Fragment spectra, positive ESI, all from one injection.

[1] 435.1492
# BIG PEAKS [over 25%]
121.0282 [C7H5O2+]	139.0383 [C7H7O3+]
# MID-SIZE PEAKS [5 to 25%]
97.0280 [C5H5O2+]	133.0480	265.0704	283.0810 [C13H15O7+]	433.1659
# SMALL PEAKS [up to 5%]
85.0289	87.0437	109.0290	115.0382	122.0332	127.0374	140.0428
-> Tentatively O=C(OCC1OC(OCC(O)C(O)C(O)CO)C(O)C(O)C1O)c1ccc(O)cc1 or a related isomer (C18H26O12, [M+H]+). (p = 0.50). Retention time: 1.0 min.
Candidates for C18H26O12 [M+H]+, with the chance of each: O=C(OCC1OC(OCC(O)C(O)C(O)CO)C(O)C(O)C1O)c1ccc(O)cc1: 13%; not listed: 87%

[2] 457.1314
# BIG PEAKS [over 25%]
457.1314 [precursor]
# MID-SIZE PEAKS [5 to 25%]
163.0384 [C9H7O3+]	317.0840 [C11H18NaO9+]	455.1149
# SMALL PEAKS [up to 5%]
121.0276 [C7H5O2+]	159.0655 [C7H11O4+]	185.0395	263.0168 [C10H8NaO7+]	277.1438 [C16H21O4+]	318.0870	319.1008	325.0919 [C15H17O8+]
-> Ion formula probably C18H26NaO12+. (p = 0.80). Retention time: 1.2 min.

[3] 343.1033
# BIG PEAKS [over 25%]
163.0390 [C9H7O3+]
# MID-SIZE PEAKS [5 to 25%]
117.0330 [C8H5O+]	135.0440 [C8H7O2+]	145.0285 [C9H5O2+]	164.0426
# SMALL PEAKS [up to 5%]
179.0332	307.0797
-> Tentatively Caffeic acid hexoside, O=C(C=Cc1ccc(O)c(O)c1)OC1OC(CO)C(O)C(O)C1O or a related isomer (C15H18O9, [M+H]+). (p = 0.60). Retention time: 1.5 min.
Candidates for C15H18O9 [M+H]+, with the chance of each: Caffeic acid hexoside, O=C(C=Cc1ccc(O)c(O)c1)OC1OC(CO)C(O)C(O)C1O: 60%; Caffeic acid 3-glucoside, O=C(O)C=Cc1ccc(O)c(OC2OC(CO)C(O)C(O)C2O)c1: 4%; not listed: 36%

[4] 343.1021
# BIG PEAKS [over 25%]
163.0389 [C9H7O3+]
# MID-SIZE PEAKS [5 to 25%]
135.0442 [C8H7O2+]	145.0291 [C9H5O2+]	164.0436
# SMALL PEAKS [up to 5%]
85.0281	117.0323	146.0287	179.0343	181.0477	307.0786
-> Tentatively Caffeic acid hexoside, O=C(C=Cc1ccc(O)c(O)c1)OC1OC(CO)C(O)C(O)C1O or a related isomer (C15H18O9, [M+H]+). Likely class: Cinnamic acids and derivatives. (p = 0.60). Retention time: 1.5 min.
Candidates for C15H18O9 [M+H]+, with the chance of each: Caffeic acid hexoside, O=C(C=Cc1ccc(O)c(O)c1)OC1OC(CO)C(O)C(O)C1O: 60%; Caffeic acid 3-glucoside, O=C(O)C=Cc1ccc(O)c(OC2OC(CO)C(O)C(O)C2O)c1: 4%; not listed: 36%

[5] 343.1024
# BIG PEAKS [over 25%]
163.0388 [C9H7O3+]
# MID-SIZE PEAKS [5 to 25%]
117.0325 [C8H5O+]	135.0433 [C8H7O2+]	145.0279 [C9H5O2+]	164.0429
# SMALL PEAKS [up to 5%]
181.0498
-> Tentatively Caffeic acid hexoside, O=C(C=Cc1ccc(O)c(O)c1)OC1OC(CO)C(O)C(O)C1O or a related isomer (C15H18O9, [M+H]+). Likely class: Cinnamic acids and derivatives. (p = 0.60). Retention time: 1.9 min.
Candidates for C15H18O9 [M+H]+, with the chance of each: Caffeic acid hexoside, O=C(C=Cc1ccc(O)c(O)c1)OC1OC(CO)C(O)C(O)C1O: 60%; Caffeic acid 3-glucoside, O=C(O)C=Cc1ccc(O)c(OC2OC(CO)C(O)C(O)C2O)c1: 4%; not listed: 36%

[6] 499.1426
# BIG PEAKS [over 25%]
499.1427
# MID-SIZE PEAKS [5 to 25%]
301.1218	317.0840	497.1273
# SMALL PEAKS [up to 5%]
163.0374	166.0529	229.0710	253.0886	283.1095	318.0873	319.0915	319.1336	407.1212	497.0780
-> C20H28NaO13+; most likely C20H28O13 as [M+Na]+. No structure assigned. Retention time: 2.1 min.

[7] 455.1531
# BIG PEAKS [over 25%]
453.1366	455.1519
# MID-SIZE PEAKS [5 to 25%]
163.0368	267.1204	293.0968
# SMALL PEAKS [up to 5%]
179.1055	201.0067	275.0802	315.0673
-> Ion formula probably C19H28NaO11+. Another ion of the same compound would help confirm this. Retention time: 2.1 min.

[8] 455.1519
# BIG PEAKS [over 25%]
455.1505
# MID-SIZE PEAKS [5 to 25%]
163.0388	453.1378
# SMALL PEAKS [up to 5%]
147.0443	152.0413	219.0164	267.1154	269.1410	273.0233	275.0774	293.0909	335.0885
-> Ion formula C19H28NaO11+; adduct and structure open. Another ion of the same compound would help confirm this. Retention time: 2.2 min.

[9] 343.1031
# BIG PEAKS [over 25%]
163.0391 [C9H7O3+]
# MID-SIZE PEAKS [5 to 25%]
135.0429	137.0595 [C8H9O2+]	145.0290 [C9H5O2+]	147.0449	164.0420
# SMALL PEAKS [up to 5%]
85.0274 [C4H5O2+]	117.0331 [C8H5O+]	167.0701	179.0361	195.0811
-> Tentatively Caffeic acid hexoside, O=C(C=Cc1ccc(O)c(O)c1)OC1OC(CO)C(O)C(O)C1O or a related isomer (C15H18O9, [M+H]+). (p = 0.59). Retention time: 2.3 min.
Candidates for C15H18O9 [M+H]+, with the chance of each: Caffeic acid hexoside, O=C(C=Cc1ccc(O)c(O)c1)OC1OC(CO)C(O)C(O)C1O: 59%; Caffeic acid 3-glucoside, O=C(O)C=Cc1ccc(O)c(OC2OC(CO)C(O)C(O)C2O)c1: 4%; not listed: 37%

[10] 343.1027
# BIG PEAKS [over 25%]
163.0384 [C9H7O3+]
# MID-SIZE PEAKS [5 to 25%]
135.0434 [C8H7O2+]	137.0594 [C8H9O2+]	145.0284 [C9H5O2+]	164.0413
# SMALL PEAKS [up to 5%]
89.0394	117.0329	121.0280	147.0446	151.0757	175.0721	181.0521	265.0761
-> Tentatively Caffeic acid hexoside, O=C(C=Cc1ccc(O)c(O)c1)OC1OC(CO)C(O)C(O)C1O or a related isomer (C15H18O9, [M+H]+). Likely class: Cinnamic acids and derivatives. (p = 0.59). Retention time: 2.6 min.
Candidates for C15H18O9 [M+H]+, with the chance of each: Caffeic acid hexoside, O=C(C=Cc1ccc(O)c(O)c1)OC1OC(CO)C(O)C(O)C1O: 59%; Caffeic acid 3-glucoside, O=C(O)C=Cc1ccc(O)c(OC2OC(CO)C(O)C(O)C2O)c1: 4%; not listed: 37%

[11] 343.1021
# BIG PEAKS [over 25%]
163.0387 [C9H7O3+]
# MID-SIZE PEAKS [5 to 25%]
135.0434 [C8H7O2+]	137.0589 [C8H9O2+]	145.0279 [C9H5O2+]	164.0413
# SMALL PEAKS [up to 5%]
117.0329 [C8H5O+]	121.0283
-> Tentatively Caffeic acid hexoside, O=C(C=Cc1ccc(O)c(O)c1)OC1OC(CO)C(O)C(O)C1O or a related isomer (C15H18O9, [M+H]+). Likely class: Cinnamic acids and derivatives. (p = 0.60). Retention time: 2.6 min.
Candidates for C15H18O9 [M+H]+, with the chance of each: Caffeic acid hexoside, O=C(C=Cc1ccc(O)c(O)c1)OC1OC(CO)C(O)C(O)C1O: 60%; Caffeic acid 3-glucoside, O=C(O)C=Cc1ccc(O)c(OC2OC(CO)C(O)C(O)C2O)c1: 4%; not listed: 36%

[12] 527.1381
# BIG PEAKS [over 25%]
365.0847 [C15H18NaO9+]	527.1387 [precursor]
# MID-SIZE PEAKS [5 to 25%]
163.0376	185.0412 [C6H10NaO5+]	203.0515 [C6H12NaO6+]	366.0891
# SMALL PEAKS [up to 5%]
177.0551	368.0911
-> Tentatively 6-Caffeoylsucrose, O=C(C=Cc1ccc(O)c(O)c1)OCC1OC(OC2(CO)OC(CO)C(O)C2O)C(O)C(O)C1O or a related isomer (C21H28O14, [M+Na]+). (p = 0.52). Retention time: 2.6 min.
Candidates for C21H28O14 [M+Na]+, with the chance of each: 6-Caffeoylsucrose, O=C(C=Cc1ccc(O)c(O)c1)OCC1OC(OC2(CO)OC(CO)C(O)C2O)C(O)C(O)C1O: 18%; O=C(C=Cc1ccc(O)c(O)c1)OC1C(CO)OC(OC2(CO)OC(CO)C(O)C2O)C(O)C1O: 11%; not listed: 71%

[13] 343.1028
# BIG PEAKS [over 25%]
163.0387 [C9H7O3+]
# MID-SIZE PEAKS [5 to 25%]
135.0440 [C8H7O2+]	145.0285 [C9H5O2+]	164.0426
# SMALL PEAKS [up to 5%]
117.0328	181.0487
-> Tentatively Caffeic acid hexoside, O=C(C=Cc1ccc(O)c(O)c1)OC1OC(CO)C(O)C(O)C1O or a related isomer (C15H18O9, [M+H]+). Likely class: Cinnamic acids and derivatives. (p = 0.60). Retention time: 2.7 min.
Candidates for C15H18O9 [M+H]+, with the chance of each: Caffeic acid hexoside, O=C(C=Cc1ccc(O)c(O)c1)OC1OC(CO)C(O)C(O)C1O: 60%; Caffeic acid 3-glucoside, O=C(O)C=Cc1ccc(O)c(OC2OC(CO)C(O)C(O)C2O)c1: 4%; not listed: 36%

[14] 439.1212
# BIG PEAKS [over 25%]
439.1207 [precursor]
# MID-SIZE PEAKS [5 to 25%]
163.0409	409.1104 [C17H22NaO10+]	421.1093 [C18H22NaO10+]
# SMALL PEAKS [up to 5%]
140.0692	253.1088	281.1013 [C14H17O6+]	309.0792 [C9H18NaO10+]
-> C18H24NaO11+; most likely C18H24O11 as [M+Na]+. No structure assigned. This scan alone may not settle the call. (p = 0.89). Retention time: 2.7 min.
Candidates for C18H24O11 [M+Na]+, with the chance of each: O=C(OC1OC(COC2OCC(O)C(O)C2O)C(O)C(O)C1O)c1ccccc1: 25%; Paeonicluside, O=Cc1ccccc1OC1OC(COC2OCC(O)C(O)C2O)C(O)C(O)C1O: 4%; O=C(OC1OC(COC2OCC(O)(CO)C2O)C(O)C(O)C1O)c1ccccc1 (in silico): 3%; not listed: 68%

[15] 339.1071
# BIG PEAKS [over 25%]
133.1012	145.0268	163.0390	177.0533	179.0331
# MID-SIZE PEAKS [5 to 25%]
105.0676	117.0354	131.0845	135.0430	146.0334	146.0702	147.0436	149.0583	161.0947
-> Ion formula C16H19O8+; adduct and structure open. This scan alone may not settle the call. Retention time: 2.8 min.

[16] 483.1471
# BIG PEAKS [over 25%]
483.1471 [precursor]
# MID-SIZE PEAKS [5 to 25%]
137.0583	317.0846 [C11H18NaO9+]	481.1335
# SMALL PEAKS [up to 5%]
147.0467	151.0371 [C6H8NaO3+]	152.0423	169.0461 [C6H10NaO4+]	177.0578	189.0552 [C11H9O3+]	237.0310	267.1197 [C12H20NaO5+]	318.0854
-> C20H28NaO12+; most likely C20H28O12 as [M+Na]+. No structure assigned. This scan alone may not settle the call. (p = 0.88). Retention time: 2.8 min.

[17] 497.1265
# BIG PEAKS [over 25%]
181.0493 [C9H9O4+]	497.1262
# MID-SIZE PEAKS [5 to 25%]
163.0422	167.0713	365.0856 [C17H17O9+]	437.1048 [C18H22NaO11+]	479.1163 [C20H24NaO12+]
# SMALL PEAKS [up to 5%]
145.0254 [C7H6NaO2+]	151.0386 [C8H7O3+]	170.0800	182.0522	317.0881	438.1093	495.1194
-> Ion formula probably C20H26NaO13+. (p = 0.85). Retention time: 2.9 min.

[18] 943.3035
# BIG PEAKS [over 25%]
483.1469 [C20H28NaO12+]
# MID-SIZE PEAKS [5 to 25%]
167.0708 [C9H11O3+]	481.1293	484.1504	485.1536
# SMALL PEAKS [up to 5%]
168.0743	317.0866	482.1336	487.1363
-> Ion formula probably C40H56NaO24+. Likely class: Organooxygen compounds. (p = 0.75). Retention time: 2.9 min.

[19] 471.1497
# BIG PEAKS [over 25%]
177.0543 [C10H9O3+]
# MID-SIZE PEAKS [5 to 25%]
145.0272	161.0963 [C11H13O+]	163.0395 [C9H7O3+]	178.0572	339.1074 [C16H19O8+]	471.1469 [precursor]
# SMALL PEAKS [up to 5%]
133.1020	141.1264	146.0322	147.0445	159.1391
-> Ion formula probably C21H27O12+. The call may need more than this one scan. (p = 0.54). Retention time: 3.0 min.

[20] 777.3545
# BIG PEAKS [over 25%]
209.1173 [C12H17O3+]	227.1277 [C12H19O4+]
# MID-SIZE PEAKS [5 to 25%]
85.0651 [C5H9O+]	149.0960 [C10H13O+]	167.1067 [C10H15O2+]	191.1066 [C12H15O2+]	207.1384 [C13H19O2+]	210.1208	228.1310
# SMALL PEAKS [up to 5%]
131.0852	163.1117	192.1101
-> Ion formula probably C36H57O18+. (p = 0.73). Retention time: 3.2 min.
Candidates for C18H28O9 [2M+H]+, with the chance of each: 12:4+3O fatty acyl hexoside, O=C(O)CC1CCC(=O)C1CC=CCCOC1OC(CO)C(O)C(O)C1O: 30%; CC=CC(CC1C(=O)CCC1CC(=O)O)OC1OC(CO)C(O)C(O)C1O: 8%; not listed: 62%

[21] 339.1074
# BIG PEAKS [over 25%]
145.0287 [C9H5O2+]	177.0540 [C10H9O3+]
# MID-SIZE PEAKS [5 to 25%]
117.0338 [C8H5O+]	146.0320	147.0425	149.0600 [C9H9O2+]	178.0581
# SMALL PEAKS [up to 5%]
81.0357	89.0384	163.0402	179.0685	279.0926
-> Tentatively HY-N2723, COc1cc(C=CC(=O)OCC2OC(O)C(O)C(O)C2O)ccc1O or a related isomer (C16H20O9, [M+H-H2O]+). Likely class: Cinnamic acids and derivatives. (p = 0.51). Retention time: 3.3 min.
Candidates for C16H20O9 [M+H-H2O]+, with the chance of each: HY-N2723, COc1cc(C=CC(=O)OCC2OC(O)C(O)C(O)C2O)ccc1O: 10%; Feruloyl Hexoside, COc1cc(C=CC(=O)OC2OC(CO)C(O)C(O)C2O)ccc1O: 10%; not listed: 80%

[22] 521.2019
# BIG PEAKS [over 25%]
131.0492 [C9H7O+]	137.0596 [C8H9O2+]
# MID-SIZE PEAKS [5 to 25%]
103.0549 [C8H7+]	138.0624	161.0599 [C10H9O2+]	163.0753 [C10H11O2+]	175.0750 [C11H11O2+]	177.0542 [C10H9O3+]	191.0701 [C11H11O3+]	267.1003 [C17H15O3+]	285.1131	297.1118 [C18H17O4+]	309.1124 [C19H17O4+]	345.1328 [C19H21O6+]
-> C26H33O11+; most likely C26H32O11 as [M+H]+. No structure assigned. This scan alone may not settle the call. (p = 0.86). Retention time: 3.3 min.

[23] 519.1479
# BIG PEAKS [over 25%]
177.0543 [C10H9O3+]	519.1479 [precursor]
# MID-SIZE PEAKS [5 to 25%]
131.0484 [C9H7O+]	145.0275 [C9H5O2+]	163.0393 [C9H7O3+]	178.0576	501.1322
# SMALL PEAKS [up to 5%]
121.0294	137.0619	251.0705 [C16H11O3+]	295.0589	473.1545	502.1390	517.2221
-> Ion formula probably C23H28NaO12+. The call may need more than this one scan. (p = 0.74). Retention time: 3.4 min.

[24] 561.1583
# BIG PEAKS [over 25%]
561.1580 [precursor]
# MID-SIZE PEAKS [5 to 25%]
163.0389 [C9H7O3+]	167.0698 [C9H11O3+]	203.0518 [C6H12NaO6+]	543.1498
# SMALL PEAKS [up to 5%]
135.0440 [C8H7O2+]	145.0272	164.0422	177.0550 [C10H9O3+]	181.0478 [C7H10NaO4+]	202.0589 [C10H11NaO3+•]	217.0853 [C13H13O3+]	381.1325 [C22H21O6+]	544.1534
-> Ion formula probably C25H30NaO13+. (p = 0.55). Retention time: 3.5 min.

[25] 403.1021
# BIG PEAKS [over 25%]
149.0224 [C8H5O3+]	177.0179 [C9H5O4+]
# MID-SIZE PEAKS [5 to 25%]
121.0278 [C7H5O2+]	163.0390 [C9H7O3+]	178.0217	195.0287 [C9H7O5+]
# SMALL PEAKS [up to 5%]
135.0431 [C8H7O2+]	139.0398	145.0277 [C9H5O2+]	164.0428	223.0597 [C11H11O5+]
-> C20H19O9+; most likely C20H18O9 as [M+H]+. No structure assigned. (p = 0.84). Retention time: 3.5 min.

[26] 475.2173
# BIG PEAKS [over 25%]
133.1013 [C10H13+]	147.1164 [C11H15+]	153.0907 [C9H13O2+]	177.0545 [C10H9O3+]	191.1427 [C13H19O+]	209.1539 [C13H21O2+]	227.1647 [C13H23O3+]	303.0498
# MID-SIZE PEAKS [5 to 25%]
95.0489 [C6H7O+]	109.0651 [C7H9O+]	121.1012 [C9H13+]	145.0286 [C9H5O2+]	173.1327 [C13H17+]	178.0583
-> C22H35O11+; most likely C22H34O11 as [M+H]+. No structure assigned. This scan alone may not settle the call. (p = 0.74). Retention time: 3.6 min.

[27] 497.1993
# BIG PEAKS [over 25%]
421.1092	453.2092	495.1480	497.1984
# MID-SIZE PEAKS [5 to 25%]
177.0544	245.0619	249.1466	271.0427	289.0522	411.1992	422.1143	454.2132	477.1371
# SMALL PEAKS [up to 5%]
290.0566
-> C22H34NaO11+; most likely C22H34O11 as [M+Na]+. No structure assigned. Retention time: 3.6 min.

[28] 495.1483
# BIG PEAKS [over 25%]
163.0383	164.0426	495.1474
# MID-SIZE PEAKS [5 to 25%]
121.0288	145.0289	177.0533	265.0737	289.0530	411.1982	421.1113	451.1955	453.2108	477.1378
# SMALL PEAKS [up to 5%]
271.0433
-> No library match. Tentative formulas, best first: C22H24N4NaO8+, score 0.14. Mass differences fit H2O to 477.1378. Retention time: 3.7 min.

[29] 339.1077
# BIG PEAKS [over 25%]
145.0279 [C9H5O2+]	177.0546 [C10H9O3+]
# MID-SIZE PEAKS [5 to 25%]
109.1005 [C8H13+]	117.0333 [C8H5O+]	146.0319	149.0597 [C9H9O2+]	151.1112 [C10H15O+]	178.0577
# SMALL PEAKS [up to 5%]
107.0855	109.0276	123.1158	137.0591	163.0380	279.0978
-> Tentatively HY-N2723, COc1cc(C=CC(=O)OCC2OC(O)C(O)C(O)C2O)ccc1O or a related isomer (C16H20O9, [M+H-H2O]+). Likely class: Cinnamic acids and derivatives. (p = 0.51). Retention time: 3.8 min.
Candidates for C16H20O9 [M+H-H2O]+, with the chance of each: HY-N2723, COc1cc(C=CC(=O)OCC2OC(O)C(O)C(O)C2O)ccc1O: 10%; Feruloyl Hexoside, COc1cc(C=CC(=O)OC2OC(CO)C(O)C(O)C2O)ccc1O: 10%; not listed: 80%

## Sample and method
Source given for the study: food metagenome
MS platform: maXis
Method: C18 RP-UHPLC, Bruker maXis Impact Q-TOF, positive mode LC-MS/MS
Extract: ethanol
Material: food and beverage
Dataset: Global Foodomics dataset 3500
